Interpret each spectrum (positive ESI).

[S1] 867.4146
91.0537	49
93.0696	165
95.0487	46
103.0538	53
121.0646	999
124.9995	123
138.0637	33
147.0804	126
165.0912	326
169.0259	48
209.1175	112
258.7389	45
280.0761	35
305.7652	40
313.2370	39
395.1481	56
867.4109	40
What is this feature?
Low-mass fragments fit 165.0912 C10H13O2+, 121.0646 C8H9O+, 103.0538 C8H7+, 93.0696 C7H9+. No formula scored well. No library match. tR 8.3 min.

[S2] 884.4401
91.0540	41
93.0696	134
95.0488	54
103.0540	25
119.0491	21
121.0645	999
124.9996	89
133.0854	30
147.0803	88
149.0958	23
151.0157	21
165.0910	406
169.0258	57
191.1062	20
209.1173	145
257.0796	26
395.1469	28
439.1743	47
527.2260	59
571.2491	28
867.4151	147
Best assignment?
Low-mass fragments fit 165.0910 C10H13O2+, 121.0645 C8H9O+, 95.0488 C6H7O+, 93.0696 C7H9+. No formula scored well. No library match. tR 8.3 min.

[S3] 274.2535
58.0650	359 C3H8N+
80.8693	22
88.0756	47
91.0540	999 C7H7+ (C12H25N lost)
106.0865	31
182.1908	187 C12H24N+ (C7H8 lost)
199.0915	25
274.2536	157 C19H32N+ precursor
Annotation?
C19H32N+; most likely C19H32N as [M]+. No structure assigned. Confidence 0.87. tR 8.3 min.
Possible structures for C19H32N [M]+ (probability): benzyl-dec-9-enyl-dimethylazanium, C=CCCCCCCCC[N+](C)(C)Cc1ccccc1 0.48; not listed 0.52

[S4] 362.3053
67.0540	21
72.0804	42 C4H10N+
81.0694	26
91.0538	999 C7H7+
95.0853	31
107.0487	188 C7H7O+
199.1688	52 C12H23O2+ (C11H17N lost)
209.1895	28
226.1885	27
254.2478	113 C16H32NO+ (C7H8O lost)
256.2632	31
362.3049	620 C23H40NO2+ precursor
What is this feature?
C23H40NO2+; most likely C23H40NO2 as [M]+. No structure assigned. Confidence 0.75. tR 8.4 min.

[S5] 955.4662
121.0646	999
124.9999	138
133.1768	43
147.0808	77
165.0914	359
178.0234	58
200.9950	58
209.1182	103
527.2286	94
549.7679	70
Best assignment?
Low-mass fragments fit 165.0914 C10H13O2+, 121.0646 C8H9O+. No formula scored well. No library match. tR 8.4 min.

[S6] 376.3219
67.0541	37
71.0491	62 C4H7O+
81.0698	40 C6H9+
83.0857	33
84.0807	49 C5H10N+
85.0646	84 C5H9O+
91.0541	999 C7H7+
93.0697	24
95.0854	34
107.0851	29
111.0801	50 C7H11O+
121.1005	37
125.0966	27
135.1166	52 C10H15+
136.8655	27
157.8200	21
223.2061	30
241.2174	134
284.2594	215
376.3232	442 C24H42NO2+ precursor
Which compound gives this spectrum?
C24H42NO2+; most likely C24H42NO2 as [M]+. No structure assigned. Confidence 0.89. tR 8.4 min.
Possible structures for C24H42NO2 [M]+ (probability): C[N+](C)(CCCCCCCCCCCCCCC(=O)O)Cc1ccccc1 (in silico) 0.16; not listed 0.84

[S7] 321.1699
81.0700	79 C6H9+
98.9824	54
99.0803	68 C6H11O+
149.0233	999 C8H5O3+ (C10H20O2 lost)
221.2101	136
Annotation?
C18H25O5+; most likely C18H24O5 as [M+H]+. No structure assigned. Class: Benzene and substituted derivatives. Confidence 0.80. tR 8.5 min.

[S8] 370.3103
74.0598	60 C3H8NO+
81.0700	48 C6H9+
85.1015	20
91.0540	999 C7H7+
95.0851	42 C7H11+
100.1119	27
106.9656	21
121.0644	32
121.1018	27
144.0651	48
193.1588	28
209.1778	25
227.1295	23
235.2064	295 C16H27O+ (C9H13N lost)
278.2487	522
280.8146	28
370.3116	620 C25H40NO+ precursor
Annotation?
Best ion formula, uncertain: C25H40NO+. Confidence 0.69. tR 8.5 min.
Possible structures for C25H40NO [M]+ (probability): C[N+](C)(CCCCCCCCCCCCc1ccco1)Cc1ccccc1 (in silico) 0.10; not listed 0.90

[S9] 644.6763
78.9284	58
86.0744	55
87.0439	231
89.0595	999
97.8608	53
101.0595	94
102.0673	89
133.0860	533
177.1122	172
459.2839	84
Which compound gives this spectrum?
Low-mass fragments fit 133.0860 C6H13O3+, 101.0595 C5H9O2+, 89.0595 C4H9O2+, 87.0439 C4H7O2+. Often a marker: 133.0860 (polyethylene glycol unit), 89.0595 (polyethylene glycol unit); isomers are possible. No formula scored well. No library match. tR 8.6 min.

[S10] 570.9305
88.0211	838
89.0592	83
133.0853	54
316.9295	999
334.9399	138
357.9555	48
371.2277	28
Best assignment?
Low-mass fragments fit 133.0853 C6H13O3+, 89.0592 C4H9O2+. No formula scored well. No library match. tR 8.6 min.

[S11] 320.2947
71.0488	24
72.0804	141 C4H10N+
91.0538	999 C7H7+
183.1741	37
184.1774	105
185.1804	70
212.2372	65 C14H30N+ (C7H8O lost)
228.2320	34
320.2947	439 C21H38NO+ precursor
Annotation?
C21H38NO+; most likely C21H38NO as [M]+. No structure assigned. Class: Benzene and substituted derivatives. Confidence 0.89. tR 8.6 min.
Possible structures for C21H38NO [M]+ (probability): benzyl-(2-hydroxydodecyl)-dimethylazanium, CCCCCCCCCCC(O)C[N+](C)(C)Cc1ccccc1 0.30; benzyl-(3-hydroxydodecyl)-dimethylazanium, CCCCCCCCCC(O)CC[N+](C)(C)Cc1ccccc1 0.06; not listed 0.64

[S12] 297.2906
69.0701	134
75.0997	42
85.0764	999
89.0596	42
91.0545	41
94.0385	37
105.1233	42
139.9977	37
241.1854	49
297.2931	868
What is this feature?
Formula candidates: C18H37N2O+, score 0.77. If right, neutral C18H36N2O, [M+H]+. If C18H37N2O+: fragments: 91.0545 C7H7+, 85.0764 C4H9N2+, 69.0701 C5H9+. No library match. tR 8.6 min.

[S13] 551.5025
81.0697	786 C6H9+
83.0853	465 C6H11+
85.1010	168 C6H13+
95.0853	999 C7H11+
97.1010	340 C7H13+
109.1011	526 C8H13+
111.1166	88 C8H15+
123.1166	262 C9H15+
137.1320	89 C10H17+
151.1482	51 C11H19+
165.1641	56 C12H21+
189.1314	42
231.0142	51
235.0753	53
517.5664	44
551.5056	934 C35H67O4+ precursor
What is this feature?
Best ion formula, uncertain: C35H67O4+. Confidence 0.70. tR 8.7 min.

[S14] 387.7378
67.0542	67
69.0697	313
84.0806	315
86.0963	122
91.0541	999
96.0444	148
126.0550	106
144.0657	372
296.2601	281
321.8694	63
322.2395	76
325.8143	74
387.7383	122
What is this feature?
Low-mass fragments fit 144.0657 C6H10NO3+, 126.0550 C6H8NO2+, 96.0444 C5H6NO+, 91.0541 C7H7+, 86.0963 C5H12N+, 84.0806 C5H10N+, 69.0697 C5H9+, 67.0542 C5H7+. Often a marker: 91.0541 (benzyl or tropylium), 84.0806 (lysine or pipecolate immonium); isomers are possible. No formula scored well. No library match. tR 8.7 min.

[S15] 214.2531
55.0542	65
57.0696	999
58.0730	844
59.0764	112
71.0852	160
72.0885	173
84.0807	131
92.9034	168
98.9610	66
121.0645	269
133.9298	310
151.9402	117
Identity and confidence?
Ion formula C14H32N+; adduct and structure open. Much of the strong signal is not assigned to this ion. tR 8.7 min.

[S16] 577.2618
73.0280	57 C3H5O2+
87.0436	45 C4H7O2+
89.0597	92 C4H9O2+
133.0858	67 C6H13O3+
149.0238	52 C8H5O3+
325.1630	156
343.1732	210 C15H28NaO7+
491.1917	46
577.2635	999 C28H42NaO11+ precursor
Which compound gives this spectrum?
Best ion formula, uncertain: C28H42NaO11+. A better scan would help confirm this. Confidence 0.79. tR 8.7 min.

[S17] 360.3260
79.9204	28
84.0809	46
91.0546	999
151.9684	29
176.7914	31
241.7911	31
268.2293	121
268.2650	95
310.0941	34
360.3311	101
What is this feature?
Formula candidates: C24H42NO+, score 0.72. If right, neutral C24H41NO, [M+H]+. If C24H42NO+: main product ions: 91.0546 C7H7+, 84.0809 C5H10N+. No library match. tR 8.7 min.

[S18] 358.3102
91.0537	999 C7H7+
266.2478	278 C17H32NO+ (C7H8 lost)
358.3102	317 C24H40NO+ precursor
Identity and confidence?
Best ion formula, uncertain: C24H40NO+. Confidence 0.68. tR 8.8 min.

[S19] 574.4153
73.0282	110 C3H5O2+
75.0439	38
87.0439	159 C4H7O2+
89.0595	999 C4H9O2+
95.0852	27
101.0595	96 C5H9O2+
119.0702	38
131.0699	30
133.0859	609 C6H13O3+
175.0968	29
177.1122	102 C8H17O4+
221.1382	39
239.1470	23
327.2029	35
371.2281	35
445.2636	27
557.3887	33
What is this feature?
[M+NH4]+ of C27H56O11; best candidate, uncertain: CCCCCCCOCCOCCOCCOCCOCCOCCOCCOCCOCCOCCO. Class: Organooxygen compounds. Confidence 0.50. tR 8.8 min.
Possible structures for C27H56O11 [M+NH4]+ (probability): CCCCCCCOCCOCCOCCOCCOCCOCCOCCOCCOCCOCCO 0.50; not listed 0.50

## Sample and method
Source: Escherichia coli
MS platform: Orbitrap ID-X
Preparation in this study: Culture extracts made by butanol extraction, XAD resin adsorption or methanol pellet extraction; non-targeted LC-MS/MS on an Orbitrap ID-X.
This injection: method: Orbitrap ID-X LC-MS/MS; extract: butanol
Title: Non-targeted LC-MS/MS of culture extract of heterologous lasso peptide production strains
